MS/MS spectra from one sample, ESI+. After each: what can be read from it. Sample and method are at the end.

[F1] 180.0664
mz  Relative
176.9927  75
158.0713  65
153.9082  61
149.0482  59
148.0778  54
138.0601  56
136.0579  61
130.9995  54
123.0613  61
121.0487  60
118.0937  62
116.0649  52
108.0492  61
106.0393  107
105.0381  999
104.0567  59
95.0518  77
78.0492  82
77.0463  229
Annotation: Formula candidates: C6H14NO3S+, score 0.10. tR 2.7 min.

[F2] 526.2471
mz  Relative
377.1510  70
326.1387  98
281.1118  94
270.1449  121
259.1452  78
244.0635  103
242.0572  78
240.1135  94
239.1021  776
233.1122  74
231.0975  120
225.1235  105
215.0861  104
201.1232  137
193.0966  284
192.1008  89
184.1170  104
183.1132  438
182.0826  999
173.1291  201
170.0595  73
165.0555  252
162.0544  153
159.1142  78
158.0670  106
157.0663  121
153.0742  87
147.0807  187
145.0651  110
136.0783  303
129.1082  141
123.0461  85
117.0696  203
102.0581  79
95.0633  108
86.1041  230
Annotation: Small ions: 117.0696 C9H9+. tR 2.8 min.

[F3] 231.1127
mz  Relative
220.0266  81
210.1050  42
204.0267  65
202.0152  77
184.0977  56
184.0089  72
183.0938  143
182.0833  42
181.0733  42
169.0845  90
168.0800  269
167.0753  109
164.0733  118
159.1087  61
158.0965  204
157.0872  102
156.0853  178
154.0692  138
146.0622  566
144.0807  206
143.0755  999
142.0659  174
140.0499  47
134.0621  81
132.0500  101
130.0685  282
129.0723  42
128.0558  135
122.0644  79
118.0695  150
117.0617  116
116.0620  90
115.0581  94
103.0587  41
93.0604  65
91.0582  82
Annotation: Composition C13H15N2O2+; not identified further. This scan alone may not settle the call. Much of the strong signal is not assigned to this ion. tR 3.2 min.

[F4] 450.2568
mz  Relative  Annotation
267.1696  66
259.1633  266  C10H24N2NaO4+
241.1554  66
240.1752  132  C17H22N+
239.1754  866  C13H23N2O2+
225.0841  40  C8H14N2NaO4+
213.1593  98
211.1841  83
206.1228  43
195.1502  57  C11H19N2O+
169.1345  57  C9H17N2O+
156.0696  122  C10H8N2+•
154.0910  48
146.0836  999  C9H10N2+•
144.1045  64
128.1097  51
126.0941  292
120.0847  65
110.0732  43
101.0829  70
100.0801  590
86.1000  66
Annotation: Tentative composition C21H37N3NaO6+. This ion alone may not settle the call. tR 3.6 min.

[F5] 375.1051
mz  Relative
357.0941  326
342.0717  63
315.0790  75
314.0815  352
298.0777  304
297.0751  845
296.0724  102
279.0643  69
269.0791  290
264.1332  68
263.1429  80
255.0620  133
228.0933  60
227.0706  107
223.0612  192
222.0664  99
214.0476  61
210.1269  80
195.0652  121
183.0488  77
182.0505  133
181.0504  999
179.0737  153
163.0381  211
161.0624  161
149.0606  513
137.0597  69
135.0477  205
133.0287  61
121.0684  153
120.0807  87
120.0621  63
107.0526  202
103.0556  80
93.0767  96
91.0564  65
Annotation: Small ions: 120.0807 C8H10N+, 103.0556 C8H7+. tR 4.0 min.

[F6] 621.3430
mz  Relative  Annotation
558.0145  163
540.0053  407
477.9805  151
474.2584  129  C25H36N3O6+
458.2607  169
456.2489  135  C25H34N3O5+
452.2478  111
440.2504  124
375.1896  229
365.2101  114
357.1768  181  C15H25N4O6+
347.1909  269  C14H27N4O6+
341.1713  103  C16H25N2O6+
340.1716  101
339.1699  559  C20H23N2O3+
331.1839  248  C10H27N4O8+
329.1829  394
313.1747  119
312.1740  298  C23H22N+
311.1747  999  C19H23N2O2+
293.1838  232
277.1910  169  C16H25N2O2+
263.1406  264  C14H19N2O3+
253.1277  108  C10H21O7+
252.1207  513
235.1147  148
234.1147  344
233.1621  109  C9H21N4O3+
229.1551  181  C11H21N2O3+
222.1122  276  C12H16NO3+
218.1024  311  C9H16NO5+
206.1164  194
200.1391  95  C9H18N3O2+
180.1041  119
120.0841  141
116.0766  225
Annotation: Tentative composition C31H49N4O9+. tR 4.1 min.

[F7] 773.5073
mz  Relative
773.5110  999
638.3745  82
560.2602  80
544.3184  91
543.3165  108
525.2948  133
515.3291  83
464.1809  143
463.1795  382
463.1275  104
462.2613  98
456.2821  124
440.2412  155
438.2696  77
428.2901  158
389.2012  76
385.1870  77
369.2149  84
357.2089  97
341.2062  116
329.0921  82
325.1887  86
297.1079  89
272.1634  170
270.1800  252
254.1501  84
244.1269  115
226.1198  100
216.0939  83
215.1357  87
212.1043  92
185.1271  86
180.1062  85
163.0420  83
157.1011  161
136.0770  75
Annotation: Small ions: 157.1011 C12H13+, 136.0770 C8H10NO+. tR 4.4 min.

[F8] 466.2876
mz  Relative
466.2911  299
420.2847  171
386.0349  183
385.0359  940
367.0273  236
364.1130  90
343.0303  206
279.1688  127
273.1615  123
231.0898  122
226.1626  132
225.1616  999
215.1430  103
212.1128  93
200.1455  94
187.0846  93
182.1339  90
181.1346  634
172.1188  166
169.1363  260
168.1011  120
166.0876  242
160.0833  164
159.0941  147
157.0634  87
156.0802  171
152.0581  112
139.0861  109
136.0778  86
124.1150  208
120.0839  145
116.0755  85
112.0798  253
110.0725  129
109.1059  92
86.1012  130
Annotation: Losses from the precursor: CH2O2 to 420.2847. Small ions: 172.1188 C6H14N5O+, 166.0876 C9H12NO2+. tR 4.5 min.

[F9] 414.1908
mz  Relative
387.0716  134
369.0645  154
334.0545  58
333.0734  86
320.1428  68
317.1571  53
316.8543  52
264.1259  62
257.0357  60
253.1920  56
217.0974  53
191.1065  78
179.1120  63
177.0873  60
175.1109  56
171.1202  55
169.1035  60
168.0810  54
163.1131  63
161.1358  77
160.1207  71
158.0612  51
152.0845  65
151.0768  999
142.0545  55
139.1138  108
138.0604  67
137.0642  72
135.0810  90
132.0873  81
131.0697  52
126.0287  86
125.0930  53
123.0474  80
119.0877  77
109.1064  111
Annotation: Small ions: 163.1131 C11H15O+, 151.0768 C9H11O2+. tR 4.5 min.

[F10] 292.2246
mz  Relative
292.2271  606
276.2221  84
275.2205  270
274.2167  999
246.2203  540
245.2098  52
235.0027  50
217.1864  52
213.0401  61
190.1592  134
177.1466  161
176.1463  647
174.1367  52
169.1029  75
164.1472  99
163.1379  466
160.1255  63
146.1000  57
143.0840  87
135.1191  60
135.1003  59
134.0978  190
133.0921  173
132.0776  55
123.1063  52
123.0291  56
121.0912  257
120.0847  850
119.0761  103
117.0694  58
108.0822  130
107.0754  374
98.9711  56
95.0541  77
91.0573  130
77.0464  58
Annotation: Tentative composition C18H30NO2+. This scan alone may not settle the call. Much of the strong signal is not assigned to this ion. tR 4.6 min.

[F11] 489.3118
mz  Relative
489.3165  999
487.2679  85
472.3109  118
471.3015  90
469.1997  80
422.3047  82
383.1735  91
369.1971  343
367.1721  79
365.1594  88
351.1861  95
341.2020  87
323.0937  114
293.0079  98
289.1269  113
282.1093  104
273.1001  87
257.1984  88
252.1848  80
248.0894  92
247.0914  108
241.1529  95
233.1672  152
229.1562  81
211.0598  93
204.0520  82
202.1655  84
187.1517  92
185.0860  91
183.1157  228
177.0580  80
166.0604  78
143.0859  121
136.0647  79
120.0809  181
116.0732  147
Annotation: Small ions: 143.0859 C11H11+, 120.0809 C8H10N+. tR 4.6 min.

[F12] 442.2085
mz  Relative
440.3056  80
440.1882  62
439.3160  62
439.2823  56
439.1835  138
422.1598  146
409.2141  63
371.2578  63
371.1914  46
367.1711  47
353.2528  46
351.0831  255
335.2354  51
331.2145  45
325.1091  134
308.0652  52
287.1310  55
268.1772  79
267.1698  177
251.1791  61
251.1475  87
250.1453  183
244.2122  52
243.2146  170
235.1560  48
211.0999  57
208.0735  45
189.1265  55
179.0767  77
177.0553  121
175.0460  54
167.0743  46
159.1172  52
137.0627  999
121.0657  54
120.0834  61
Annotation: Small ions: 159.1172 C12H15+, 121.0657 C8H9O+. tR 4.8 min.

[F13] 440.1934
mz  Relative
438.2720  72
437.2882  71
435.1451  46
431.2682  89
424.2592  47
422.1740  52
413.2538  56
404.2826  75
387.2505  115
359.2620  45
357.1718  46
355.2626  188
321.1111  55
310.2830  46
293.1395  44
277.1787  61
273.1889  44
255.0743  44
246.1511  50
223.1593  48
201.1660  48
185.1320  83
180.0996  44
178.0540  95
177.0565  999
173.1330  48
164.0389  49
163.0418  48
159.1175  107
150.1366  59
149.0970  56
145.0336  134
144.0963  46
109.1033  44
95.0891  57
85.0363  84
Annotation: Small ions: 159.1175 C12H15+, 149.0970 C10H13O+. tR 5.0 min.

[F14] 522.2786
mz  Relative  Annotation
520.3769  104
519.3133  88
504.2626  112
488.2654  168
487.2588  154
486.2616  369
466.3057  82
397.2676  340  C22H39NO3S+•
379.2509  102
356.1877  87
348.2849  128
339.2642  85  C22H36NaO+
328.1996  130  C19H29NaO3+•
299.1786  74  C18H28NaS+
284.1776  133
278.1023  74
253.1832  80
215.1147  136
213.1609  134
208.9689  89
205.1234  73  C13H17O2+
200.1476  95  C11H22NS+
197.1302  143
183.1190  97  C9H20NaS+
177.0525  85  C8H10NaO3+
169.1354  89
169.0747  92
161.1359  97  C9H21S+
158.0866  107
154.0652  73
148.0059  999  C4H6NO3S+
147.1159  90
125.1014  102
111.0820  115
109.1037  75
95.0906  73
Annotation: Likely formula C26H45NO6S ([M+Na]+, ion C26H45NNaO6S+). Class: Steroids and steroid derivatives. This scan alone may not settle the call. tR 5.1 min.
Chance of each structure for C26H45NO6S [M+Na]+: Taurodeoxycholic acid, CC(CCC(=O)NCCS(=O)(=O)O)C1CCC2C3CCC4CC(O)CCC4(C)C3CC(O)C12C, p=23%; CC(CCC(=O)NCCS(=O)(=O)O)C1CCC2C1C(C)CC1C2C(O)CC2CC(O)CCC21C, p=5%; other, p=72%

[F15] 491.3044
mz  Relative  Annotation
473.2993  171  C27H41N2O5+ (H2O lost)
465.2526  93
447.2384  104
431.2732  57
417.2297  42  C24H33O6+ (C3H10N2 lost)
405.2313  78
404.2310  46
389.2043  40
355.2635  41  C24H35O2+
328.1941  41
327.1906  126  C16H27N2O5+
276.1627  45
262.1441  109  C15H20NO3+
259.1319  55  C16H19O3+
255.1690  186  C13H23N2O3+
235.1536  122
234.1484  999  C14H20NO2+
229.1527  81
210.1452  64
201.1234  57  C9H17N2O3+
192.1424  45
183.1867  70  C11H23N2+
166.1606  92  C11H20N+
149.0962  44  C10H13O+
130.0888  122
128.1119  70
128.0745  77
116.0752  210
86.1013  118
84.0887  56
Annotation: Tentative composition C27H43N2O6+. tR 5.1 min.

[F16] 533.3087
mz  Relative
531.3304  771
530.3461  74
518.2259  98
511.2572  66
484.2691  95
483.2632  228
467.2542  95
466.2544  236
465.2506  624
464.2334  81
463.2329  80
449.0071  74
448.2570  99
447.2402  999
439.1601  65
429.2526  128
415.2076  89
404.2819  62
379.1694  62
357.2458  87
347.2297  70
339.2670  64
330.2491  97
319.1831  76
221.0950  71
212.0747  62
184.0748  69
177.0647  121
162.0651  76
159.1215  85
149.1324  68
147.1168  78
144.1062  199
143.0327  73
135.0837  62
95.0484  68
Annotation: Losses from the precursor: C5H8 to 465.2506. Small ions: 149.1324 C11H17+, 147.1168 C11H15+. tR 5.3 min.

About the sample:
Species: Mus musculus
MS platform: maXis 4G
Preparation in this study: Samples extracted with methanol-water (7:3) with sulfadimethoxine internal standard; reverse phase C18 LC-MS on a maXis qTOF, positive electrospray.
Study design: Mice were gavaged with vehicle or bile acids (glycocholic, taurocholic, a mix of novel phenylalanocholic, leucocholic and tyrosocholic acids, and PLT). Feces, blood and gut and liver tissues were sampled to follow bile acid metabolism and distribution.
Run details: extract: methanol-water (7:3); material: feces; time: time point 1; treatment: taurocholic acid gavage
Data set: Bile acids gavage experiment
Keywords: bile acids, mice
